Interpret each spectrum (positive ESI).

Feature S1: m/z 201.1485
strong (>30%): 71.0493 [C4H7O+] 81.0701 [C6H9+] 95.0856 [C7H11+] 109.1012 [C8H13+] 119.0857 [C9H11+] 123.1170 [C9H15+] 137.0963 [C9H13O+] 151.0758 187.1331 [C10H19O3+] 201.1480 [C11H21O3+ precursor]
medium (5-30%): 86.0868 123.0805 [C8H11O+] 156.0166 162.9977
Assignment: Likely formula C11H20O3 ([M+H]+, ion C11H21O3+). (p = 0.84). RT 1461 s.

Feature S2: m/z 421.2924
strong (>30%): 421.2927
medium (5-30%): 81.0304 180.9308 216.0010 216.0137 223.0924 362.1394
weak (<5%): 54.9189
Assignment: Ion formula C23H42NaO5+; adduct and structure open. Another ion of the same compound would help confirm this. RT 1485 s.

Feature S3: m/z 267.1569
strong (>30%): 81.0699 [C6H9+] 95.0856 [C7H11+] 133.1014 [C10H13+] 217.1952 235.2057
medium (5-30%): 69.0700 [C5H9+] 83.0855 [C6H11+] 109.1014 [C8H13+] 121.1012 [C9H13+] 135.1169 [C10H15+] 147.1169 [C11H15+] 151.1485 [C11H19+] 161.1327 [C12H17+] 267.1570 [C13H24NaO4+ precursor]
Assignment: Tentative composition C13H24NaO4+. Another ion of the same compound would help confirm this. (p = 0.58). RT 1525 s.

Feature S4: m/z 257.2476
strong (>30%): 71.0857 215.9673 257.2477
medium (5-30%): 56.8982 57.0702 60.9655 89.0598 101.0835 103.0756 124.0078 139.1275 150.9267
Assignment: Likely formula C16H32O2 ([M+H]+, ion C16H33O2+). RT 1544 s.

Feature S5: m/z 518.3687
strong (>30%): 159.0654 [C7H11O4+] 381.3001 [C23H41O4+]
medium (5-30%): 51.9001 72.0700 134.9395 193.2049 304.1819 332.3460 373.2165 416.8225 435.9750
Assignment: Tentative composition C27H52NO8+. Another ion of the same compound would help confirm this. (p = 0.70). RT 1624 s.

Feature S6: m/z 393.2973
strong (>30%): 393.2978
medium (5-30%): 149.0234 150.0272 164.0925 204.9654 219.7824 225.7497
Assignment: Ion formula C22H42NaO4+; adduct and structure open. Another ion of the same compound would help confirm this. RT 1697 s.

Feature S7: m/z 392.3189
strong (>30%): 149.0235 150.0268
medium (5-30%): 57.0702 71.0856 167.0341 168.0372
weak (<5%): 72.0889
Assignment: By mass alone: 71.0856 C5H11+, 57.0702 C4H9+. RT 1700 s.

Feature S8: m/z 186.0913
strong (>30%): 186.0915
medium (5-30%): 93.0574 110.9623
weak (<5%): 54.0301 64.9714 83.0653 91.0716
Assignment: Likely formula C12H11NO ([M+H]+, ion C12H12NO+). RT 1814 s.

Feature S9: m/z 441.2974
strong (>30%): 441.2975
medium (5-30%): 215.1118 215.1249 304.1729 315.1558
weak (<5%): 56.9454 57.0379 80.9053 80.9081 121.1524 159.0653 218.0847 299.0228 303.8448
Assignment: Ion formula C26H42NaO4+; adduct and structure open. Another ion of the same compound would help confirm this. RT 1921 s.

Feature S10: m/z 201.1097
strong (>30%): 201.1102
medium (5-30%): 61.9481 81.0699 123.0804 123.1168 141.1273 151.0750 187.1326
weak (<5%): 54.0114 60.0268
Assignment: Tentative composition C8H18NaO4+. The call may need more than this one scan. RT 2045 s.

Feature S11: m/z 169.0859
strong (>30%): 93.0700 [C7H9+] 107.0856 [C8H11+] 109.1013 123.1169 151.1118
medium (5-30%): 67.0544 [C5H7+] 81.0700 [C6H9+] 95.0856 [C7H11+] 105.0699 [C8H9+] 109.0649 [C7H9O+] 111.0805 [C7H11O+] 123.0806 [C8H11O+] 133.1013 169.0861 [C9H13O3+ precursor]
Assignment: Likely formula C9H12O3 ([M+H]+, ion C9H13O3+). (p = 0.77). RT 2125 s.

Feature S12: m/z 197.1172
strong (>30%): 57.0702 [C4H9+] 81.0699 [C6H9+] 95.0856 [C7H11+] 105.0336 [C7H5O+] 109.1013 [C8H13+] 123.0803 [C8H11O+] 123.1169 [C9H15+] 137.0961 [C9H13O+] 137.1325 141.0910 [C8H13O2+] 161.1326 173.9853 179.1432 197.1175 [C11H17O3+ precursor]
Assignment: Likely formula C11H16O3 ([M+H]+, ion C11H17O3+). (p = 0.81). RT 2127 s.

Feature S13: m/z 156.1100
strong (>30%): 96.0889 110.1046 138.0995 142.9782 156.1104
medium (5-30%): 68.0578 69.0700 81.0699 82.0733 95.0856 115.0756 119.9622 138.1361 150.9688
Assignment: Ion formula C9H15O2+; adduct and structure open. The selected precursor is its M+1 isotope peak. RT 2189 s.

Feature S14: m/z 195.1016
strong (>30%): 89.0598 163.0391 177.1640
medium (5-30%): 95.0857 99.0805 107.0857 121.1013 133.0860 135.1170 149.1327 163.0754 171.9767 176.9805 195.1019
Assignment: Likely formula C11H14O3 ([M+H]+, ion C11H15O3+). RT 2218 s.

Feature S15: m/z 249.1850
strong (>30%): 59.0494 [C3H7O+] 137.0598 [C8H9O2+] 161.0963 [C11H13O+] 249.1850 [C16H25O2+ precursor]
medium (5-30%): 57.0702 [C4H9+] 71.0856 [C5H11+] 93.0700 [C7H9+] 115.0755 [C6H11O2+] 115.1120 [C7H15O+] 123.0442 [C7H7O2+] 157.1014 160.1249 [C12H16+•] 221.0957 223.1123
Assignment: Likely formula C16H24O2 ([M+H]+, ion C16H25O2+). (p = 0.87). RT 2264 s.

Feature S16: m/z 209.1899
strong (>30%): 153.0912 191.1795 [C14H23+] 209.1901 [C14H25O+ precursor]
medium (5-30%): 95.0854 [C7H11+] 107.0856 [C8H11+] 109.1012 [C8H13+] 121.1011 [C9H13+] 125.0960 [C8H13O+] 135.1170 [C10H15+] 149.1327 [C11H17+] 153.1274 [C10H17O+] 163.1481 [C12H19+] 173.1329 191.1427
Assignment: Ion formula C14H25O+; adduct and structure open. (p = 1.00). RT 2267 s.

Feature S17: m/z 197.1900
strong (>30%): 57.0702 [C4H9+] 81.0700 [C6H9+] 95.0856 [C7H11+] 109.1013 [C8H13+] 123.0805 123.1169 [C9H15+] 137.1328 [C10H17+] 141.0911 151.1119 151.1482 [C11H19+] 161.1326 171.0262 179.1069 179.1430
Assignment: Likely formula C13H24O ([M+H]+, ion C13H25O+). (p = 0.91). RT 2278 s.

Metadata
Source given for the study: environmental samples
Preparation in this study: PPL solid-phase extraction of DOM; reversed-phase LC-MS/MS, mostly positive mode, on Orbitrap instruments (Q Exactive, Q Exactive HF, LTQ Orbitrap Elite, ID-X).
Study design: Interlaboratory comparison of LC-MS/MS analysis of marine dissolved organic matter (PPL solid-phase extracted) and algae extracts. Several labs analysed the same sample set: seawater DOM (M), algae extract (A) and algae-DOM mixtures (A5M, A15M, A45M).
Material: algae extract 15% in marine DOM
Method: laboratory 24
Extract: PPL solid-phase extraction
Dataset: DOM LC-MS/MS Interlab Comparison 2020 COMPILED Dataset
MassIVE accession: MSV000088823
